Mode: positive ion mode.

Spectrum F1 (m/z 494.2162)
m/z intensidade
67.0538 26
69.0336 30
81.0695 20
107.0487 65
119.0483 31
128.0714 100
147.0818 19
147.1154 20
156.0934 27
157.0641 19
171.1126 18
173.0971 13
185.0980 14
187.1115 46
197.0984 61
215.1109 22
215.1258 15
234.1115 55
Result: Ion formula probably C28H32NO7+. This scan alone may not settle the call. Confidence 0.79. It comes off at 4.3 min.
Peaks:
  67.0538: C5H7+
  69.0336: C4H5O+
  81.0695: C6H9+
  107.0487: C7H7O+
  119.0483: C8H7O+
  128.0714: C6H10NO2+
  156.0934: C12H12+•
  157.0641: C11H9O+
  187.1115: C13H15O+
  234.1115: C13H16NO3+
Candidates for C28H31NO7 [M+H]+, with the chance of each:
  CCOC(=O)C1=C(C)NC2=C(C(=O)CCC2)C1c1cc(C(C)(C)C)c2oc(=O)c(C(=O)OC)cc2c1 (0.07)
  CCOC(=O)C1=C(C)NC2=C(C(=O)CCC2)C1c1cc(C(C)CC)c2oc(=O)c(C(=O)OC)cc2c1 (0.06)
  other (0.87)

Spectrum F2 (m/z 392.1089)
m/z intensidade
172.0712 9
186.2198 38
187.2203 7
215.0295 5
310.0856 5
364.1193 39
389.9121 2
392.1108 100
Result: The ion is C20H19NNaO6+. Another ion of the same compound would help confirm this. It comes off at 4.5 min.

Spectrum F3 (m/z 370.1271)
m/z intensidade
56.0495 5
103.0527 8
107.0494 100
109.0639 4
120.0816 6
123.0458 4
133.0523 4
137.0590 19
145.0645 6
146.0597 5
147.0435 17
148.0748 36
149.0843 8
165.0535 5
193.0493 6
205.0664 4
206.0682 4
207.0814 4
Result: Ion formula probably C20H20NO6+. Confidence 0.82. It comes off at 4.5 min.
Peaks:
  56.0495: C3H6N+
  107.0494: C7H7O+
  137.0590: C8H9O2+
  145.0645: C10H9O+
  146.0597: C9H8NO+
  147.0435: C9H7O2+
  148.0748: C9H10NO+
  165.0535: C9H9O3+
  193.0493: C10H9O4+ loss of C10H11NO2

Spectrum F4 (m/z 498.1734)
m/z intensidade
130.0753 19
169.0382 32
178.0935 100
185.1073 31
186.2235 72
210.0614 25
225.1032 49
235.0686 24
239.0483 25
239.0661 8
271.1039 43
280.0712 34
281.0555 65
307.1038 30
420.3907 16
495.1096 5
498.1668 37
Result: Likely formula C25H25N5O5 ([M+Na]+, ion C25H25N5NaO5+). Another ion of the same compound would help confirm this. Confidence 0.80. It comes off at 4.5 min.
Peaks:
  185.1073: C12H13N2+
  210.0614: C7H8N5O3+
  235.0686: C9H12N2NaO4+
  239.0661: C10H11N2O5+
  271.1039: C10H15N4O5+
  280.0712: C15H10N3O3+
  281.0555: C15H9N2O4+
  307.1038: C13H15N4O5+ loss of C12H10NNa

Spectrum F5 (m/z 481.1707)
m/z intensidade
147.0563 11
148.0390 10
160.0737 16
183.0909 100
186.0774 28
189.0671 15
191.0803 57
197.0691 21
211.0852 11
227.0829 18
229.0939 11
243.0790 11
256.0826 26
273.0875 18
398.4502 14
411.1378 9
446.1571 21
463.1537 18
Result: Likely formula C24H24N4O7 ([M+H]+, ion C24H25N4O7+). Confidence 0.87. It comes off at 4.5 min.
Peaks:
  148.0390: C8H6NO2+
  183.0909: C12H11N2+
  191.0803: C10H11N2O2+
  229.0939: C10H15NO5+•
  243.0790: C16H9N3+•
  273.0875: C14H13N2O4+
  446.1571: C24H22N4O5+•

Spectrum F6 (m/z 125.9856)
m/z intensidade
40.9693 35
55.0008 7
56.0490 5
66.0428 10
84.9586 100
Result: Reads as inorganic or metal-containing ion. Confidence 0.65. It comes off at 4.6 min.

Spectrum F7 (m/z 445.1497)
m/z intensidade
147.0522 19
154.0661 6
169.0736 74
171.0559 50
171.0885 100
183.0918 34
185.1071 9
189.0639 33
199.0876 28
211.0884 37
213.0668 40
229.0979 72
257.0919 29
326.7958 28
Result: Ion formula probably C24H21N4O5+. Another ion of the same compound would help confirm this. Confidence 0.60. It comes off at 4.7 min.
Peaks:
  169.0736: C8H11NO3+•
  171.0559: C10H7N2O+
  183.0918: C12H11N2+
  185.1071: C12H13N2+
  257.0919: C14H13N2O3+ loss of C10H8N2O2

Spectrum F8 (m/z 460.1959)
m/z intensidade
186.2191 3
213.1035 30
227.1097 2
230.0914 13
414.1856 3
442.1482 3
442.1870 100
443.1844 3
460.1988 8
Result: [M+H]+ of C25H25N5O4; best candidate, uncertain: CC1NC(=O)C(CC2(O)c3ccccc3N3C(=O)C(C)(C)NC32)n2c1nc1ccccc1c2=O. Likely class: Diazanaphthalenes. This scan alone may not settle the call. Confidence 0.53. It comes off at 5.1 min.
Peaks:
  230.0914: C12H12N3O2+
  442.1870: C25H24N5O3+ loss of H2O
  460.1988: C25H26N5O4+ (precursor)
Candidates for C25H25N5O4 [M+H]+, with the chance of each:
  CC1NC(=O)C(CC2(O)c3ccccc3N3C(=O)C(C)(C)NC32)n2c1nc1ccccc1c2=O (0.53)
  other (0.47)

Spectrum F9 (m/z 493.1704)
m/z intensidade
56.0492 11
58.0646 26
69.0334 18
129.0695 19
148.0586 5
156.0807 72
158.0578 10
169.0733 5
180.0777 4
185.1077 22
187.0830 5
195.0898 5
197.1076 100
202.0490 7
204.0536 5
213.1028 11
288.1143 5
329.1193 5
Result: Likely formula C25H24N4O7 ([M+H]+, ion C25H25N4O7+). Confidence 0.89. It comes off at 5.1 min.
Peaks:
  56.0492: C3H6N+
  58.0646: C3H8N+
  69.0334: C4H5O+
  129.0695: C10H9+
  156.0807: C11H10N+
  185.1077: C12H13N2+
  187.0830: C6H11N4O3+
  197.1076: C13H13N2+
  202.0490: C11H8NO3+
  213.1028: C13H13N2O+

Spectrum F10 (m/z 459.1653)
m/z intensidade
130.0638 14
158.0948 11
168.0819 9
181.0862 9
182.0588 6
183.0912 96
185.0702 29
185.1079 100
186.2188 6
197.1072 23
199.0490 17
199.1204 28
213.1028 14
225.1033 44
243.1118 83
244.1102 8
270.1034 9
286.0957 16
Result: Likely formula C25H22N4O5 ([M+H]+, ion C25H23N4O5+). Confidence 0.71. It comes off at 5.1 min.
Peaks:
  181.0862: C10H13O3+
  182.0588: C12H8NO+
  183.0912: C12H11N2+
  185.0702: C11H9N2O+
  185.1079: C12H13N2+
  197.1072: C13H13N2+
  199.0490: C11H7N2O2+
  213.1028: C13H13N2O+
  243.1118: C14H15N2O2+
Candidates, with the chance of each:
  CC(=O)c1nc2ccccc2c(=O)n1C1CC2(OC1=O)c1ccccc1N1C(=O)C(C)(C)NC12 as [M+H]+ (0.18)
  CC(=O)N1C2N(C(=O)C1(C)C)c1ccccc1C21CC(n2cnc3ccccc3c2=O)C(=O)O1 as [M+H]+ (in silico) (0.05)
  CC(=O)c1nc2ccccc2c(=O)n1C(CC1(O)c2ccccc2N2C(=O)C(C)(C)NC21)C(=O)O as [M+H-H2O]+ (0.04)
  other (0.73)

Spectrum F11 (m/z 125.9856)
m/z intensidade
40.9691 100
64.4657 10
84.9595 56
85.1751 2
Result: Reads as inorganic or metal-containing ion. Confidence 0.80. It comes off at 5.3 min.

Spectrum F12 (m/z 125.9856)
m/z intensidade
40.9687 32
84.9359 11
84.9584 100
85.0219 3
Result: Reads as inorganic or metal-containing ion. Confidence 0.80. It comes off at 5.4 min.

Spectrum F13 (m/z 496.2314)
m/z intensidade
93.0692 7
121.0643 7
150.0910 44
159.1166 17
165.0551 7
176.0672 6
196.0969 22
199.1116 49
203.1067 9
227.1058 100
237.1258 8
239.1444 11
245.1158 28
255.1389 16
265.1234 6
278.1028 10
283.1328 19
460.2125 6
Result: Ion formula probably C28H34NO7+. Confidence 0.76. It comes off at 5.4 min.
Peaks:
  93.0692: C7H9+
  121.0643: C8H9O+
  150.0910: C9H12NO+
  159.1166: C12H15+
  165.0551: C9H9O3+
  196.0969: C10H14NO3+
  199.1116: C14H15O+
  203.1067: C13H15O2+
  227.1058: C15H15O2+
  278.1028: C14H16NO5+
  283.1328: C18H19O3+

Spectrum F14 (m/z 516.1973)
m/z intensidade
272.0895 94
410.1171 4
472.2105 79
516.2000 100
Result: Likely formula C28H31NO7 ([M+Na]+, ion C28H31NNaO7+). Confidence 0.86. It comes off at 5.4 min.
Peaks:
  272.0895: C13H15NNaO4+
  516.2000: C28H31NNaO7+ (precursor)

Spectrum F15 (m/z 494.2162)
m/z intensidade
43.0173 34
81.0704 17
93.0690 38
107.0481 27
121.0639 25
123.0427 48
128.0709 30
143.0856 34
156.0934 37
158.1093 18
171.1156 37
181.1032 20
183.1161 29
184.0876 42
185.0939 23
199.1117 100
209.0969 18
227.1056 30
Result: Ion formula probably C28H32NO7+. This scan alone may not settle the call. Confidence 0.89. It comes off at 5.5 min.
Peaks:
  43.0173: C2H3O+
  81.0704: C6H9+
  93.0690: C7H9+
  107.0481: C7H7O+
  121.0639: C8H9O+
  128.0709: C6H10NO2+
  143.0856: C11H11+
  156.0934: C12H12+•
  158.1093: C12H14+•
  171.1156: C13H15+
  183.1161: C14H15+
  184.0876: C13H12O+•
  199.1117: C14H15O+
  227.1056: C15H15O2+

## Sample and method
Species: Penicillium atrosanguineum
MS platform: 6545 Q-TOF LC/MS
Preparation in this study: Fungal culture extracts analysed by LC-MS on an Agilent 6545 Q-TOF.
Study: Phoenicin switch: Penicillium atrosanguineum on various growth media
